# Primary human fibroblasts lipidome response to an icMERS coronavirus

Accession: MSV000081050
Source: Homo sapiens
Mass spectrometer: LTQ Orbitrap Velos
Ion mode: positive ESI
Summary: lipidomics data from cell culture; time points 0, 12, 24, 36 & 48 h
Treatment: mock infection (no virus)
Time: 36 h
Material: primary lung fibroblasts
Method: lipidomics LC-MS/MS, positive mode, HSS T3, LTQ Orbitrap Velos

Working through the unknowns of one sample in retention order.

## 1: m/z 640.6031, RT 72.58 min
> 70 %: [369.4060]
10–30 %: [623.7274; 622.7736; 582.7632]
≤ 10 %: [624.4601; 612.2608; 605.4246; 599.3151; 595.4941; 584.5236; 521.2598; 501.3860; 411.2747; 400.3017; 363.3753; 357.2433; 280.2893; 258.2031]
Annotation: Ion formula probably C43H78NO2+. A better scan would help confirm this.

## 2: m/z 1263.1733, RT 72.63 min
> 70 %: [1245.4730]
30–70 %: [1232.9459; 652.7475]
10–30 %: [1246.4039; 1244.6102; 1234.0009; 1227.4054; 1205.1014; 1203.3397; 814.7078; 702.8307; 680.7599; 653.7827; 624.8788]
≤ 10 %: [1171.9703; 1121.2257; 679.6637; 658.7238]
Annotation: Ion formula probably C86H152NO4+. Another ion of the same compound would help confirm this.

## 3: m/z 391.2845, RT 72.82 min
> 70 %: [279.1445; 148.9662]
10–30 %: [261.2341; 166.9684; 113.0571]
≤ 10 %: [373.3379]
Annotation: Ion formula probably C24H39O4+. A better scan would help confirm this. Some main peaks are unassigned, so the spectrum may be mixed.

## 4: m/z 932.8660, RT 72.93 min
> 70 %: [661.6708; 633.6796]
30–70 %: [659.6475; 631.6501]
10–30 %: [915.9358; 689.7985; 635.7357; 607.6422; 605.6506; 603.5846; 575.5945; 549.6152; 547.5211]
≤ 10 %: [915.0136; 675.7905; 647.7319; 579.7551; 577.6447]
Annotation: Ion formula probably C59H114NO6+.

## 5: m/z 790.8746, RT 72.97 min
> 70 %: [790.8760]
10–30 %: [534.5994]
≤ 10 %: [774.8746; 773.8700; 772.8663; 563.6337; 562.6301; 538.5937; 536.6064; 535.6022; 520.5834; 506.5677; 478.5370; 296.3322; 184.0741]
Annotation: [M+H]+ of C54H111NO; a weak lead is N,N-dioctadecyloctadecan-1-amine oxide, CCCCCCCCCCCCCCCCCC[N+]([O-])(CCCCCCCCCCCCCCCCCC)CCCCCCCCCCCCCCCCCC or something close to it.
Structure candidates for C54H111NO [M+H]+, most likely first: 60% N,N-dioctadecyloctadecan-1-amine oxide, CCCCCCCCCCCCCCCCCC[N+]([O-])(CCCCCCCCCCCCCCCCCC)CCCCCCCCCCCCCCCCCC; 40% other
Fragment ions: 296.3322 = C20H42N+; 506.5677 = C35H72N+; 520.5834 = C36H74N+; 534.5994 = C37H76N+; 538.5937 = C36H76NO+; 562.6301 = C39H80N+; 772.8663 = C54H110N+ (H2O lost); 790.8760 = C54H112NO+ (precursor)

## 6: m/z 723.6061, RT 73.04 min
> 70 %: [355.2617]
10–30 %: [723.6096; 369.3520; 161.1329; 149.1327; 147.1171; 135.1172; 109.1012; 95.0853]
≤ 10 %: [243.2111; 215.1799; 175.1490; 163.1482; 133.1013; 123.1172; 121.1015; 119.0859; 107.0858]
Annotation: Tentatively the lipid CE 22:4 (C49H80O2, [M+Na]+).
Fragment ions: 95.0853 = C7H11+; 107.0858 = C8H11+; 109.1012 = C8H13+; 119.0859 = C9H11+; 121.1015 = C9H13+; 123.1172 = C9H15+; 133.1013 = C10H13+; 135.1172 = C10H15+; 147.1171 = C11H15+; 149.1327 = C11H17+; 161.1329 = C12H17+; 175.1490 = C13H19+; 215.1799 = C16H23+; 355.2617 = C22H36NaO2+; 369.3520 = C27H45+; 723.6096 = C49H80NaO2+ (precursor)

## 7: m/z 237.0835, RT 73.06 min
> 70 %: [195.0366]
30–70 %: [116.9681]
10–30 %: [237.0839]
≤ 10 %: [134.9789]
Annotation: Probably not a sample metabolite as such: calcium adduct ion, CaC8H21O3S+.

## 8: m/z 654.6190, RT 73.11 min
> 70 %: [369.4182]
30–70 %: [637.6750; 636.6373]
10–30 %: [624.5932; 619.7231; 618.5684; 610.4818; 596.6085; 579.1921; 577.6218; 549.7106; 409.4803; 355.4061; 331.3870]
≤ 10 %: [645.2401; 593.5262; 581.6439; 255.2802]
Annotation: Ion formula probably C44H80NO2+. A better scan would help confirm this.

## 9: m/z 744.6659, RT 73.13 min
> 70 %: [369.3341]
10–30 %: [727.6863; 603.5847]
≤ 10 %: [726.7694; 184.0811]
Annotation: The ion is C51H86NO2+. A better scan would help confirm this. Some main peaks are unassigned, so the spectrum may be mixed.

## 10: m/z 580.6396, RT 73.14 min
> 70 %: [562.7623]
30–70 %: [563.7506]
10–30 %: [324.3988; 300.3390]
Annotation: Likely inorganic or metal-containing ion.

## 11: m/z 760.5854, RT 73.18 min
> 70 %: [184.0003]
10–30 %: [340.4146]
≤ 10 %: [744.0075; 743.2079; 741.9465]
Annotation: Probably PC 34:1, C42H82NO8P, as [M+H]+.
Fragment ions: 184.0003 = C3H7NO6P+

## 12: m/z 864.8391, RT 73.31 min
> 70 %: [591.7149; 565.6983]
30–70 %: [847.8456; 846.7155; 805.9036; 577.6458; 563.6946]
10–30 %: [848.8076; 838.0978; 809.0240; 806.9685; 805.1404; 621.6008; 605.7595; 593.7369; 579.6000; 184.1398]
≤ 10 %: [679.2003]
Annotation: The ion is C55H110NO5+. A better scan would help confirm this.

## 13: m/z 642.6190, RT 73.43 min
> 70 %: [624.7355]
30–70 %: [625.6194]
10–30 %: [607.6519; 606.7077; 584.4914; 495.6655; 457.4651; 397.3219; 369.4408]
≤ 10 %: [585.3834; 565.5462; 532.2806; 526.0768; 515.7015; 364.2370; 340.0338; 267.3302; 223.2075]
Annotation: Ion formula probably C43H80NO2+. A better scan would help confirm this.

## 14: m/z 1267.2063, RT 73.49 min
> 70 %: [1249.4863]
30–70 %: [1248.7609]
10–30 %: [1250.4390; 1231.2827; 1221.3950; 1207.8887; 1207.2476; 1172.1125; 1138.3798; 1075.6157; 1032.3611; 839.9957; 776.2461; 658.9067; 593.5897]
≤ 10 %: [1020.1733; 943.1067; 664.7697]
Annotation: Ion formula probably C86H156NO4+. Another ion of the same compound would help confirm this. Some main peaks are unassigned, so the spectrum may be mixed.

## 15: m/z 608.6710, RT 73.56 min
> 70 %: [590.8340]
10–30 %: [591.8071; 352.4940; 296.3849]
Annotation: Ion formula probably C41H86NO+. A better scan would help confirm this.

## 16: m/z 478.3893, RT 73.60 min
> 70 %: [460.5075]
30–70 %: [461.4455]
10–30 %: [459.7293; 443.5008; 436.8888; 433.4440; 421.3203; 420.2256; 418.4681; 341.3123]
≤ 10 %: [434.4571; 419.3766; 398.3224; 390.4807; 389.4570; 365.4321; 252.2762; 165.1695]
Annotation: Ion formula probably C29H52NO4+. A better scan would help confirm this. Some main peaks are unassigned, so the spectrum may be mixed.

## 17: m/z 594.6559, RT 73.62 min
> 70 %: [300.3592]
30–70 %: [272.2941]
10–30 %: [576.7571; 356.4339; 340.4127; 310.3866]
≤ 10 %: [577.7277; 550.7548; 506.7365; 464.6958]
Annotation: The ion is C40H84NO+. A better scan would help confirm this. Some main peaks are unassigned, so the spectrum may be mixed.

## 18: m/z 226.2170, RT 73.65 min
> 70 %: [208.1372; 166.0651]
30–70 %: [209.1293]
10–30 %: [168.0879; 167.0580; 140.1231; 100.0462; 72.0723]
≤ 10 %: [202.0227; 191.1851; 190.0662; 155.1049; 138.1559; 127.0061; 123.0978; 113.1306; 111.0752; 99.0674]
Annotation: Ion formula probably C14H28NO+. A better scan would help confirm this. Some main peaks are unassigned, so the spectrum may be mixed.

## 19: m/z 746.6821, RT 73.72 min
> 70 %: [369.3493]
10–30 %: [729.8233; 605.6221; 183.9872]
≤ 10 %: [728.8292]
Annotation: Ion formula probably C51H88NO2+.

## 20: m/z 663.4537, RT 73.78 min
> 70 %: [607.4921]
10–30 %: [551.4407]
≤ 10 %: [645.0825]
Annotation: The ion is C42H64O4P+. A better scan would help confirm this. Some main peaks are unassigned, so the spectrum may be mixed.

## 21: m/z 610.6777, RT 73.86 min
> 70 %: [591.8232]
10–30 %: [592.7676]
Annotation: Likely inorganic or metal-containing ion. A better scan would help confirm this.

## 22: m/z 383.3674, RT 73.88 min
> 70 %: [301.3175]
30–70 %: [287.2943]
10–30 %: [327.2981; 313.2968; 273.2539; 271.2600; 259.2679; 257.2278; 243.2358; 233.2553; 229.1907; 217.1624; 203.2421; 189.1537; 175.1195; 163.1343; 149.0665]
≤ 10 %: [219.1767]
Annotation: Ion formula probably C28H47+. A better scan would help confirm this. Some main peaks are unassigned, so the spectrum may be mixed.

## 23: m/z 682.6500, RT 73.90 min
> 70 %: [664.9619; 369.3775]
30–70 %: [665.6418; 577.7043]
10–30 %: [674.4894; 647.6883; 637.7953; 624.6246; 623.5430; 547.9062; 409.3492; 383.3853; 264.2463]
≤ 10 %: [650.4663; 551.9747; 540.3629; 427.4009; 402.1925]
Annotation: Ion formula probably C46H84NO2+. A better scan would help confirm this.

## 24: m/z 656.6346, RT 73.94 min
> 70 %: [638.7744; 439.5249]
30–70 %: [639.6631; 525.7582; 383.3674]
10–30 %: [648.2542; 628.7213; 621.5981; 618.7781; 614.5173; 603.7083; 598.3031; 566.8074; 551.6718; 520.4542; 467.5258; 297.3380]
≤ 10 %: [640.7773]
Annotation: Mass differences fit H2O + NH3 to 621.5981.

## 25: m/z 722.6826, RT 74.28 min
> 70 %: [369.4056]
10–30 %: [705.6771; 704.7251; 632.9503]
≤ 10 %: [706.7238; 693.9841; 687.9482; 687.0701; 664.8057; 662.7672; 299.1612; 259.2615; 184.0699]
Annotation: Ion formula probably C49H88NO2+. A better scan would help confirm this.
